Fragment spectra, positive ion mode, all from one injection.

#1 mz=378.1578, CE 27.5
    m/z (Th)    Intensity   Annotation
      69.071          100      C5H9+
     197.073           81 C11H14ClO+
      57.071           32      C4H9+
     115.076           27   C6H11O2+
     141.010           23   C7H6ClO+
     129.010           17   C6H6ClO+
     126.995           10   C6H4ClO+
     378.157            8 C19H25ClN3O3+ precursor
      70.078            8
     155.026            8   C8H8ClO+
      99.000            6    C5H4Cl+
     225.068            6 C12H14ClO2+
     113.016            4
      55.055            4
      72.081            3
     198.076            3
Annotation: Ion formula probably C19H25ClN3O3+.

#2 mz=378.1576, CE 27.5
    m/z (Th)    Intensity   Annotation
      69.071          100      C5H9+
     197.073           86 C11H14ClO+
     115.076           33   C6H11O2+
      57.071           31      C4H9+
     141.010           20   C7H6ClO+
     129.010           15   C6H6ClO+
     126.995           11   C6H4ClO+
     378.157            9 C19H25ClN3O3+ precursor
      70.078            8
     121.065            8     C8H9O+
     155.026            8   C8H8ClO+
      89.060            7
     225.067            5
      99.000            5    C5H4Cl+
     133.086            3
      73.029            3
     113.015            3
      93.070            3
      91.055            3
      55.055            2
     136.087            2
     198.076            2
Annotation: Ion formula probably C19H25ClN3O3+.

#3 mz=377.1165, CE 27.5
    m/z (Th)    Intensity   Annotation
     152.071          100  C8H10NO2+
     134.060           61    C8H8NO+
     182.063           44  C9H12NOS+
     107.050           33     C7H7O+
     377.116           26 C18H21N2O5S+ precursor
     122.060           24    C7H8NO+
     150.055           23   C8H8NO2+
     226.054           17 C10H12NO3S+
     271.075           14 C11H15N2O4S+
      76.022           11    C2H6NS+
     333.127           10 C17H21N2O3S+ (CO2 lost)
     246.112            8 C14H16NO3+
     176.094            7
     124.076            5   C7H10NO+
     227.085            5 C10H15N2O2S+
     184.043            4 C8H10NO2S+
      86.006            4    C3H4NS+
     132.011            4  C4H6NO2S+
     219.077            4 C11H11N2O3+
     175.086            4 C10H11N2O+
      95.050            3
     168.066            3
Annotation: Ion formula probably C18H21N2O5S+.

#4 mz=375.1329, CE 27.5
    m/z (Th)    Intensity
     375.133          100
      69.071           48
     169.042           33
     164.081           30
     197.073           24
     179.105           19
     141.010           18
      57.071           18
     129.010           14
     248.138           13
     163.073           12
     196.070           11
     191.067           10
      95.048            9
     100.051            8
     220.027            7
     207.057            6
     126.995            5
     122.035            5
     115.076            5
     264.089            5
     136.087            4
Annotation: By mass alone: 136.087 C7H10N3+, 122.035 C5H4N3O+, 115.076 C6H11O2+, 100.051 C3H6N3O+. No formula scored well. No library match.

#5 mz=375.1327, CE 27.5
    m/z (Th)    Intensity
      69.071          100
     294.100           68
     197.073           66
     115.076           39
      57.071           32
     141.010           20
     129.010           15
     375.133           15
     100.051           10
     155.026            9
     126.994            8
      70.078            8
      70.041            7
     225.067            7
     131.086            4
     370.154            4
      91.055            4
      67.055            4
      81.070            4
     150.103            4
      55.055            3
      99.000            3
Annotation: By mass alone: 115.076 C6H11O2+, 100.051 C3H6N3O+, 70.041 C2H4N3+. No formula scored well. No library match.

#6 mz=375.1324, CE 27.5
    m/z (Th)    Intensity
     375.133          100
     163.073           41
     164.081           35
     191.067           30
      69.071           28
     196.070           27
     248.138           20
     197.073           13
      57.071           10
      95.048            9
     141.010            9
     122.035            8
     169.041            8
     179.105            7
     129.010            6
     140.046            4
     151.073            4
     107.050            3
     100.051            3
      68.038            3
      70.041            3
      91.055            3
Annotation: By mass alone: 140.046 C5H6N3O2+, 122.035 C5H4N3O+, 107.050 C7H7O+, 100.051 C3H6N3O+, 91.055 C7H7+. No formula scored well. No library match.

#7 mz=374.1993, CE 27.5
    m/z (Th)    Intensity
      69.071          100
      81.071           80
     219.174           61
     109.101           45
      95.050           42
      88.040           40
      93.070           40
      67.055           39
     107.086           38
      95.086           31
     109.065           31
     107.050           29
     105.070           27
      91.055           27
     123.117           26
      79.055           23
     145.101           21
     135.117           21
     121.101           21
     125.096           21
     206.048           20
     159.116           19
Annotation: By mass alone: 135.117 C10H15+, 125.096 C8H13O+, 123.117 C9H15+, 121.101 C9H13+, 109.101 C8H13+, 109.065 C7H9O+, 107.086 C8H11+, 107.050 C7H7O+, 105.070 C8H9+, 95.086 C7H11+, 95.050 C6H7O+, 93.070 C7H9+, 91.055 C7H7+, 88.040 C3H6NO2+, 81.071 C6H9+, 79.055 C6H7+. Often a marker: 91.055 (benzyl or tropylium); isomers are possible. No formula scored well. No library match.

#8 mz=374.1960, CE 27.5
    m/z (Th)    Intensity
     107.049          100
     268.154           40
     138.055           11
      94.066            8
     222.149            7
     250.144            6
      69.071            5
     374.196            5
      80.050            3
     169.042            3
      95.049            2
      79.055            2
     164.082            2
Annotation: Candidate ion formulas, none certain: C21H28NO5+, score 0.79. Assuming C21H28NO5+: assigned ions: 268.154 C14H22NO4+, 250.144 C14H20NO3+, 222.149 C13H20NO2+, 107.049 C7H7O+, 69.071 C5H9+. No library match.

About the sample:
Source given for the study: Cucurbita moschata
Acquired on: Q Exactive
Study: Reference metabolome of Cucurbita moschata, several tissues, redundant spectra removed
